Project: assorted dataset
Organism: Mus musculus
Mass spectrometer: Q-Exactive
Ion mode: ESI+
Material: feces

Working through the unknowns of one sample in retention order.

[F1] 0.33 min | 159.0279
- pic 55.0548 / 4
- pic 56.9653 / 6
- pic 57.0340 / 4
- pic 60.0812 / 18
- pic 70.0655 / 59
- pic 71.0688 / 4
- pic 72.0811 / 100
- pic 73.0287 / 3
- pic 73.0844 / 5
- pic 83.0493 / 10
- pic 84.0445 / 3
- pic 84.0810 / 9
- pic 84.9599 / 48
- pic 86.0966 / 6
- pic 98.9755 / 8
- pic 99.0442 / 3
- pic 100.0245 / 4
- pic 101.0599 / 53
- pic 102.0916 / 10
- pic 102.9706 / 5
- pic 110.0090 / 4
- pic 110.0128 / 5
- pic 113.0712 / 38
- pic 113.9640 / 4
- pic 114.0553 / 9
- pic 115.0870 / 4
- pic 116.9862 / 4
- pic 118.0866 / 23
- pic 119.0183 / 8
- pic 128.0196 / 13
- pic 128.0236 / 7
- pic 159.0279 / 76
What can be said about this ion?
Tentative composition C5H4N4NaO+. This ion alone may not settle the call. Much of the strong signal is not assigned to this ion.

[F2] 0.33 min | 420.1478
- pic 72.0811 / 1 C4H10N+
- pic 84.0810 / 1 C5H10N+
- pic 86.0966 / 1 C5H12N+
- pic 104.1072 / 7 C5H14NO+
- pic 129.1027 / 1
- pic 130.0868 / 1 C6H12NO2+
- pic 137.0463 / 1
- pic 147.1132 / 1
- pic 169.9859 / 1
- pic 176.0661 / 1
- pic 181.9798 / 1
- pic 203.0533 / 1 C6H12NaO6+
- pic 240.0844 / 1 C9H15NNaO5+ (loss of C6H12O6)
- pic 258.0950 / 13 C9H17NNaO6+ (loss of C6H10O5)
- pic 259.0985 / 1
- pic 280.0921 / 1
- pic 420.1481 / 100 precursor
Best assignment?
Likely formula C15H27NO11 ([M+Na]+, ion C15H27NNaO11+). This scan alone may not settle the call. (p = 0.86).
Possible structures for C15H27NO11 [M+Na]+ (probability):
- COC1OC(CO)C(O)C(OC2OC(CO)C(O)C(O)C2O)C1NC(C)=O 0.11
- beta-Galp-(1->4)-GlcpNAc-OMe, COC1OC(CO)C(OC2OC(CO)C(O)C(O)C2O)C(O)C1NC(C)=O 0.03
- none of these 0.86

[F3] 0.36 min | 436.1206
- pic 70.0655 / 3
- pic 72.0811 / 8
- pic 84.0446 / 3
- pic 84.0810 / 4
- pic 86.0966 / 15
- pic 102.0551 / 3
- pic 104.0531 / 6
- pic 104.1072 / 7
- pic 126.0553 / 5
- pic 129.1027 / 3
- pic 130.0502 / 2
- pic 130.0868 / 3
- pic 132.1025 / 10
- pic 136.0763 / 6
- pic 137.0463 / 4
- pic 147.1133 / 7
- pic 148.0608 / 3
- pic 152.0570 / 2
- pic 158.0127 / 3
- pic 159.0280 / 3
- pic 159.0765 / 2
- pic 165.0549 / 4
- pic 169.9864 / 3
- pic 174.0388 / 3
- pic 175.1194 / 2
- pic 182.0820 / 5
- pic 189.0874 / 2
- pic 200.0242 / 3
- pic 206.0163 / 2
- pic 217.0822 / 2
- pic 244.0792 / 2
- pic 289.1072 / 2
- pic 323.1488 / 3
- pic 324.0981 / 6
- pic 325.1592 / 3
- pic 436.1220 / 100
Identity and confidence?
Tentative formulas, best first: C16H26N3O7S2+ (92% of fragment height); C18H23N5O4PS+ (96% of fragment height). Small ions: 159.0765 C6H11N2O3+, 148.0608 C5H10NO4+, 147.1133 C6H15N2O2+, 137.0463 C5H5N4O+, 136.0763 C8H10NO+, 132.1025 C6H14NO2+, 130.0868 C6H12NO2+, 130.0502 C5H8NO3+, 129.1027 C6H13N2O+, 126.0553 C6H8NO2+, 104.1072 C5H14NO+, 102.0551 C4H8NO2+, 86.0966 C5H12N+, 84.0810 C5H10N+, 84.0446 C4H6NO+, 72.0811 C4H10N+, 70.0655 C4H8N+. Commonly read as 136.0763 (tyrosine immonium), 104.1072 (choline), 86.0966 (leucine or isoleucine immonium), though other structures fit.

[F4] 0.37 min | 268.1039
- pic 86.0966 / 9
- pic 110.0715 / 6 C5H8N3+ (loss of C5H6N2O4)
- pic 132.1024 / 7
- pic 136.0623 / 100 C5H6N5+ protonated adenine
- pic 137.0463 / 75 C5H5N4O+ (loss of C5H9NO3)
- pic 138.0497 / 4
- pic 152.0569 / 48 C5H6N5O+ (loss of C5H8O3)
- pic 153.0604 / 3
- pic 268.1043 / 5 precursor
What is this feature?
Likely Adenosine, Nc1ncnc2c1ncn2C1OC(CO)C(O)C1O (C10H13N5O4, [M+H]+). Likely class: Purine nucleosides. (p = 0.79).
Possible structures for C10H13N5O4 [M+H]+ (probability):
- Adenosine, Nc1ncnc2c1ncn2C1OC(CO)C(O)C1O 0.79
- none of these 0.21

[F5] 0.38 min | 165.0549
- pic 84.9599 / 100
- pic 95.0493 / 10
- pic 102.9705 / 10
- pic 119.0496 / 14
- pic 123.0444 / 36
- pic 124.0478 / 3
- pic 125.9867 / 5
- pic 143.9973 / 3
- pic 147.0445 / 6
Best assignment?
Composition C9H9O3+; not identified further. Much of the strong signal is not assigned to this ion.

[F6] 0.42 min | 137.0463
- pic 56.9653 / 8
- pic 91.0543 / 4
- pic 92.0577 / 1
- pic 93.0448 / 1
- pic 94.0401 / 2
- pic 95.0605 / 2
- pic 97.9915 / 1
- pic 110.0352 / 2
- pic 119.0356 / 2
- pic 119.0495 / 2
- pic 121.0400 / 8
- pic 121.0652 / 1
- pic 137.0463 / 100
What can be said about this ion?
Likely formula C5H4N4O ([M+H]+, ion C5H5N4O+).

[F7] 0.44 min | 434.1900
- pic 58.0657 / 3 C3H8N+
- pic 70.0655 / 13 C4H8N+
- pic 72.0811 / 40 C4H10N+
- pic 74.0604 / 4 C3H8NO+
- pic 84.0810 / 6 C5H10N+
- pic 86.0966 / 13 C5H12N+
- pic 110.0716 / 6 C5H8N3+
- pic 110.0966 / 3 C7H12N+
- pic 112.0395 / 4 C5H6NO2+
- pic 112.1123 / 4 C7H14N+
- pic 116.0708 / 4 C5H10NO2+
- pic 124.0873 / 4 C6H10N3+
- pic 127.0870 / 17 C6H11N2O+
- pic 129.1026 / 4 C6H13N2O+
- pic 132.1025 / 3 C6H14NO2+
- pic 137.0464 / 16
- pic 147.1133 / 3 C6H15N2O2+
- pic 151.0870 / 4 C8H11N2O+
- pic 159.0589 / 5 C6H11N2OS+
- pic 169.0975 / 42 C8H13N2O2+
- pic 170.1007 / 4
- pic 183.1134 / 6 C9H15N2O2+
- pic 201.0701 / 27
- pic 217.0822 / 5
- pic 235.0572 / 4
- pic 240.1709 / 5 C12H22N3O2+ (loss of C5H10N2O2S2)
- pic 257.1973 / 5 C12H25N4O2+ (loss of C5H7NO2S2)
- pic 266.0993 / 3 C9H20N3O2S2+ (loss of C8H12N2O2)
- pic 272.1428 / 5 C12H22N3O2S+ (loss of C5H10N2O2S)
- pic 304.1148 / 4 C12H22N3O2S2+ (loss of C5H10N2O2)
- pic 306.1309 / 5 C12H24N3O2S2+ (loss of C5H8N2O2)
- pic 323.1575 / 12 C12H27N4O2S2+ (loss of C5H5NO2)
- pic 374.1683 / 4 C15H28N5O2S2+ (loss of C2H4O2)
- pic 392.1785 / 5 C15H30N5O3S2+ (loss of C2H2O)
- pic 416.1790 / 7 C17H30N5O3S2+ (loss of H2O)
- pic 434.1895 / 100 precursor
Which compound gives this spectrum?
Likely formula C17H31N5O4S2 ([M+H]+, ion C17H32N5O4S2+). Likely class: Carboxylic acids and derivatives. (p = 0.84)

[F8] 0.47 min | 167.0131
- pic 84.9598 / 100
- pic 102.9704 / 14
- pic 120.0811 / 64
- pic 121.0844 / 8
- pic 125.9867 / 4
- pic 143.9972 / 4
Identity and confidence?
Likely calcium adduct ion: CaC5H7N2O2+. (p = 0.86)

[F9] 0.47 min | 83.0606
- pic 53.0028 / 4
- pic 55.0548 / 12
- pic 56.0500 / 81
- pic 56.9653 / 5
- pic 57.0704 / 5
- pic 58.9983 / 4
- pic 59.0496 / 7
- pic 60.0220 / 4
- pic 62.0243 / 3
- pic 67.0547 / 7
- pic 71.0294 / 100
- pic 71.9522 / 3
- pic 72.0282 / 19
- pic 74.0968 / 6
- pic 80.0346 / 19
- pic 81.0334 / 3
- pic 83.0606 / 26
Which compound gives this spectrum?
Composition C4H7N2+; not identified further. This scan alone may not settle the call. Much of the strong signal is not assigned to this ion.

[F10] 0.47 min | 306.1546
- pic 60.0812 / 11 C3H10N+
- pic 86.0966 / 5 C5H12N+
- pic 87.0442 / 4 C4H7O2+
- pic 111.0443 / 10 C6H7O2+ (loss of C7H17NO5)
- pic 113.0235 / 5 C5H5O3+ (loss of C8H19NO4)
- pic 116.0709 / 3
- pic 139.0031 / 11
- pic 155.0341 / 15 C7H7O4+ (loss of C6H17NO3)
- pic 157.0133 / 15 C6H5O5+ (loss of C7H19NO2)
- pic 157.0497 / 7 C7H9O4+ (loss of C6H15NO3)
- pic 164.0821 / 6
- pic 173.1289 / 5
- pic 183.0294 / 45
- pic 184.0327 / 4
- pic 185.0450 / 13
- pic 185.0815 / 4
- pic 201.0764 / 7 C9H13O5+ (loss of C4H11NO2)
- pic 229.0709 / 100 C10H13O6+ (loss of C3H11NO)
- pic 230.0742 / 12
- pic 260.1495 / 5 C12H22NO5+ (loss of CH2O2)
- pic 306.1550 / 95 precursor
Identity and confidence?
Tentative composition C13H24NO7+. (p = 0.71)

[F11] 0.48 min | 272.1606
- pic 70.0655 / 85 C4H8N+
- pic 71.0688 / 3
- pic 72.0811 / 8 C4H10N+
- pic 86.0966 / 5 C5H12N+ (loss of C7H10N2O4)
- pic 127.0870 / 100 C6H11N2O+ (loss of C6H11NO3)
- pic 128.0710 / 3
- pic 128.0903 / 7
- pic 155.0818 / 59 C7H11N2O2+ (loss of C5H11NO2)
- pic 156.0849 / 5
- pic 215.1393 / 22 C10H19N2O3+ (loss of C2H3NO)
- pic 255.1341 / 4
- pic 272.1605 / 8 precursor
Annotation?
[M+H]+ of C12H21N3O4; a weak lead is Gly-Pro-Val, CC(C)C(NC(=O)C1CCCN1C(=O)CN)C(=O)O or something close to it. (p = 0.68).
Possible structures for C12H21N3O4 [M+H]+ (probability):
- Gly-Pro-Val, CC(C)C(NC(=O)C1CCCN1C(=O)CN)C(=O)O 0.68
- none of these 0.32

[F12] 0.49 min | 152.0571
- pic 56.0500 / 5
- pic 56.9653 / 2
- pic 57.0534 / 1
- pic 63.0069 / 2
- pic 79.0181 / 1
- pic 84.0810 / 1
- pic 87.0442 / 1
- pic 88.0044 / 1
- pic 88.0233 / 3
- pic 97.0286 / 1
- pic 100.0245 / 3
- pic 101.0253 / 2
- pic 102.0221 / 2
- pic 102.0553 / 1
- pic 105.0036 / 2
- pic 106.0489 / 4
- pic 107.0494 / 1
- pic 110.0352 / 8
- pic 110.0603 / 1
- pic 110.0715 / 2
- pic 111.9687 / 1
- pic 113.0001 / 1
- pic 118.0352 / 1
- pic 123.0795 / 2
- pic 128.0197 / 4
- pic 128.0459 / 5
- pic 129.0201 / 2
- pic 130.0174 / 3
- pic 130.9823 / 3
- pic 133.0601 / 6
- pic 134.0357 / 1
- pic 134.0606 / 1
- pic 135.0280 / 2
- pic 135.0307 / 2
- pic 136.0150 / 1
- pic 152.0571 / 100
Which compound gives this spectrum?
Composition C5H6N5O+; not identified further.

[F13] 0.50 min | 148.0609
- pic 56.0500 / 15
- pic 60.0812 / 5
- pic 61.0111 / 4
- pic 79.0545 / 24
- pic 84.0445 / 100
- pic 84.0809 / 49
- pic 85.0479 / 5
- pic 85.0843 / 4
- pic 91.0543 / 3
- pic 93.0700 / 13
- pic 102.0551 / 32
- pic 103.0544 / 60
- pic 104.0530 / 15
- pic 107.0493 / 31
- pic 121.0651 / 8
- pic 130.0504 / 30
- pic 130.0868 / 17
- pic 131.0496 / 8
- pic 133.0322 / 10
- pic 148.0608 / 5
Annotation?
C5H9NO4, seen as [M+H]+; assigned to glutamic acid, NC(CCC(=O)O)C(=O)O.

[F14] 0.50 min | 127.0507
- pic 54.0343 / 1
- pic 55.0548 / 1
- pic 56.0500 / 2 C3H6N+ (loss of C2HNO2)
- pic 82.0289 / 2 C4H4NO+ (loss of CH3NO)
- pic 82.0653 / 12
- pic 84.0152 / 2
- pic 84.0446 / 10 C4H6NO+ (loss of HNCO)
- pic 84.0810 / 1
- pic 84.9599 / 3
- pic 86.0602 / 1
- pic 86.0966 / 1
- pic 100.0394 / 3 C4H6NO2+ (loss of HCN)
- pic 100.0758 / 1
- pic 108.0116 / 4
- pic 109.0399 / 8 C5H5N2O+ (loss of H2O)
- pic 110.0239 / 28 C5H4NO2+ (loss of NH3)
- pic 111.0273 / 2
- pic 127.0506 / 100 precursor
What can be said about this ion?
Likely Thymine, Cc1cnc(O)nc1O (C5H6N2O2, [M+H]+). Likely class: Diazines. (p = 0.86).
Possible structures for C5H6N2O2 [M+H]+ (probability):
- Thymine, Cc1cnc(O)nc1O 0.86
- none of these 0.14

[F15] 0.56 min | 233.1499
- pic 56.0500 / 9 C3H6N+ (loss of C7H15NO4)
- pic 58.0657 / 4
- pic 74.0604 / 100 C3H8NO+ (loss of C7H13NO3)
- pic 75.0637 / 3
- pic 86.0966 / 27 C5H12N+ (loss of C5H9NO4)
- pic 101.0712 / 6 C4H9N2O+ (loss of C6H12O3)
- pic 132.1025 / 31 C6H14NO2+ (loss of C4H7NO2)
- pic 187.1448 / 25 C9H19N2O2+ (loss of CH2O2)
- pic 215.1394 / 5 C10H19N2O3+ (loss of H2O)
- pic 233.1499 / 12 precursor
Which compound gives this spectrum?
Likely formula C10H20N2O4 ([M+H]+, ion C10H21N2O4+). (p = 0.99).
Possible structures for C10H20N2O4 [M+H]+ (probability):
- Threonylleucine, CC(C)CC(NC(=O)C(N)C(C)O)C(=O)O 0.30
- Thr-Ile, CCC(C)C(NC(=O)C(N)C(C)O)C(=O)O 0.10
- none of these 0.60

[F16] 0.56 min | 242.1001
- pic 69.0339 / 1
- pic 70.0655 / 6 C4H8N+ (loss of C5H9NaO5)
- pic 72.0811 / 3 C4H10N+ (loss of C5H7NaO5)
- pic 74.0604 / 1 C3H8NO+ (loss of C6H9NaO4)
- pic 81.0337 / 1 C5H5O+ (loss of C4H12NNaO4)
- pic 83.0606 / 1
- pic 84.0446 / 2 C4H6NO+ (loss of C5H11NaO4)
- pic 84.0810 / 4 C5H10N+ (loss of C4H7NaO5)
- pic 86.0966 / 10 C5H12N+ (loss of C4H5NaO5)
- pic 99.0442 / 2 C5H7O2+ (loss of C4H10NNaO3)
- pic 110.0716 / 2
- pic 112.0372 / 11 C3H7NNaO2+ (loss of C6H10O3)
- pic 112.0508 / 3
- pic 117.0550 / 3 C5H9O3+ (loss of C4H8NNaO2)
- pic 120.0813 / 1
- pic 127.0507 / 18
- pic 129.1027 / 3
- pic 130.0868 / 1 C6H12NO2+ (loss of C3H5NaO3)
- pic 132.1025 / 2 C6H14NO2+ (loss of C3H3NaO3)
- pic 133.0323 / 1
- pic 147.1135 / 1
- pic 153.0526 / 9 C6H10NaO3+ (loss of C3H7NO2)
- pic 156.0771 / 1
- pic 157.1340 / 1
- pic 171.0632 / 1 C6H12NaO4+ (loss of C3H5NO)
- pic 172.9530 / 1
- pic 175.1196 / 1
- pic 187.1447 / 1
- pic 194.0796 / 1 C8H13NNaO3+ (loss of CH4O2)
- pic 197.1292 / 1
- pic 203.1395 / 1
- pic 224.0897 / 10 C9H15NNaO4+ (loss of H2O)
- pic 225.0934 / 1
- pic 225.1238 / 1
- pic 226.1077 / 1
- pic 242.1003 / 100 precursor
Identity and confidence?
Composition C9H17NNaO5+; not identified further. (p = 0.90)
